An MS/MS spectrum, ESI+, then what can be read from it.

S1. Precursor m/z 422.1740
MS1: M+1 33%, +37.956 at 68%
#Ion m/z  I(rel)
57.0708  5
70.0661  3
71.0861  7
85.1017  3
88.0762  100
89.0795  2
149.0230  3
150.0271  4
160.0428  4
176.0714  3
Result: By mass alone: 88.0762 C4H10NO+, 71.0861 C5H11+. No formula scored well. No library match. Eluted at 657 s. Collision energy 30.

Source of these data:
Species: Homo sapiens
Instrument: Agilent 6545 QTOF
Sample: extract: 80% methanol; strain: MDA-MB-231; material: breast cancer cells; genotype: KDM2B knockdown (shKDM2B); chromatography: Reversed phase; Agilent InfityLab Poroshell 120 SB-C18 (100 x 2.1mm, 2.7um)
Title: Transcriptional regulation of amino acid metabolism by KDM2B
